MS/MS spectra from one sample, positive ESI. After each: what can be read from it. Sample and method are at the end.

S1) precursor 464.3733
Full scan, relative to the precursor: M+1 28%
74.0964 100 C4H12N+
464.3730 9 precursor
ID: Tentative composition C28H50NO4+. It comes off at 13.7 min. Energy setting: 21.

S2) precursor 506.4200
102.1276 53 C6H16N+
116.1069 100 C6H14NO+
195.9363 50
366.2519 52
ID: Tentative composition C31H56NO4+. The spectrum may be mixed. It comes off at 13.6 min. Energy setting: 21.

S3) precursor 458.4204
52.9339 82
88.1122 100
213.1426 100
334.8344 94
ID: Tentative composition C27H56NO4+. Much of the strong signal is not assigned to this ion. It comes off at 14.3 min. Energy setting: 21.

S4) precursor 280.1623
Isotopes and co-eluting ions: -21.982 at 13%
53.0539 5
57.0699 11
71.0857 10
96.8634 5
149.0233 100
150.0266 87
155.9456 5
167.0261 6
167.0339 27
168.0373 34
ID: [M+H]+ of C16H22O4; best candidate, uncertain: MEHP, CCCCC(CC)COC(=O)c1ccccc1C(=O)O. What was isolated is the M+1 isotope of that ion. It comes off at 13.6 min. Energy setting: 21.

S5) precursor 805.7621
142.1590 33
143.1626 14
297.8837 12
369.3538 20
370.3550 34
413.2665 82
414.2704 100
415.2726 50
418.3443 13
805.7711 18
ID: Tentative composition C55H98NO2+. What was isolated is the M+1 isotope of that ion. The spectrum may be mixed. It comes off at 13.9 min. Energy setting: 21.

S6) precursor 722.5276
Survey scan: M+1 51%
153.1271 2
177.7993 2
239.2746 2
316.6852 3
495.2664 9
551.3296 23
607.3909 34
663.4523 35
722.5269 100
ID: Candidate ion formulas, none certain: C45H73NO4P+ 0.20. It comes off at 13.8 min. Energy setting: 21.

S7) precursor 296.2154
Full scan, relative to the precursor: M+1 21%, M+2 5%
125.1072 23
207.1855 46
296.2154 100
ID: Candidate ion formulas, none certain: C16H30N3S+ 0.86. If right, neutral C16H29N3S, [M+H]+. If C16H30N3S+: fragment formulas: 207.1855 C13H23N2+, 125.1072 C7H13N2+. It comes off at 13.6 min. Energy setting: 21.

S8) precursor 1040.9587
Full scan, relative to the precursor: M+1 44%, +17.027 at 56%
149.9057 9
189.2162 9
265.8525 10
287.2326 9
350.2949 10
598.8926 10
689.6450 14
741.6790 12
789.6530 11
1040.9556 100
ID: Tentative composition C67H126NO6+. It comes off at 14.1 min. Energy setting: 21.

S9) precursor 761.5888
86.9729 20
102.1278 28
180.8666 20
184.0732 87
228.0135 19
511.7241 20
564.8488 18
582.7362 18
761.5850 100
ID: Probably PC 34:1, C42H82NO8P, as [M+H]+. What was isolated is the M+1 isotope of that ion. It comes off at 13.6 min. Energy setting: 21.

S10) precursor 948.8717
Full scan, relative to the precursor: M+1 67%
149.1327 3
201.1639 3
367.3358 7 C27H43+
649.5913 100 C45H77O2+
650.5945 10
948.8744 27 precursor
ID: Tentative composition C63H114NO4+. It comes off at 13.7 min. Energy setting: 21.
Possible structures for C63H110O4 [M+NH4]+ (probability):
  CCCCCCCCC=CCCCCCCCC(=O)OCC(C)CCCC(C)C1CCC2C3CC=C4CC(OC(=O)CCCCCCCC=CCCCCCCCC)CCC4(C)C3CCC12C (in silico), p=7%
  CCCCCCCCC=CCCCCCCCC(=O)OC1CCC2(C)C(=CCC3C2CCC2(C)C(C(C)CCC(OC(=O)CCCCCCCC=CCCCCCCCC)C(C)C)CCC32)C1 (in silico), p=3%
  not listed, p=90%

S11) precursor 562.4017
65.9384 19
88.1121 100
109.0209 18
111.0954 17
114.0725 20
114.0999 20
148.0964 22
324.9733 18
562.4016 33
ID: No confident match or formula. The spectrum may be mixed. It comes off at 14.0 min. Energy setting: 21.

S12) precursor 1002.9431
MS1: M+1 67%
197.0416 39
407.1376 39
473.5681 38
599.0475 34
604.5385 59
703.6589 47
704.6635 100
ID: Tentative composition C64H124NO6+. It comes off at 14.0 min. Energy setting: 21.

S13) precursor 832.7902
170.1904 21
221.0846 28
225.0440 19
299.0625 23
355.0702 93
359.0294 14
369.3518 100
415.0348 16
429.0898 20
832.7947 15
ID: Likely siloxane background ion. The spectrum may be mixed. It comes off at 14.3 min. Energy setting: 21.

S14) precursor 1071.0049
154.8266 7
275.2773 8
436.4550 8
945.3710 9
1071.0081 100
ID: Tentative composition C69H132NO6+. It comes off at 13.9 min. Energy setting: 21.

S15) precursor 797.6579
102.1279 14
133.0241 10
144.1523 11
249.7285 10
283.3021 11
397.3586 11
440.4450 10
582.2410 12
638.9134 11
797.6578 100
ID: Tentative composition C53H90KO2+. Another ion of the same compound would help confirm this. It comes off at 13.5 min. Energy setting: 21.

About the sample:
Species: Homo sapiens; human cytomegalovirus
Acquired on: Thermo Orbitrap Exploris 240
Preparation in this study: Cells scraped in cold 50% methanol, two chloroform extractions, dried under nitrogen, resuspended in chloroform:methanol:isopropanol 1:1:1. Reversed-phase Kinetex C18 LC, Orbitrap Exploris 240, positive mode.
This injection: time: 72 hours post infection; material: cultured primary fibroblast cells; method: positive mode, reversed phase C18; dose: 100 ug/mL; strain: primary human foreskin fibroblasts (HFF); treatment: HCMV infection with phosphonoacetic acid
Dataset: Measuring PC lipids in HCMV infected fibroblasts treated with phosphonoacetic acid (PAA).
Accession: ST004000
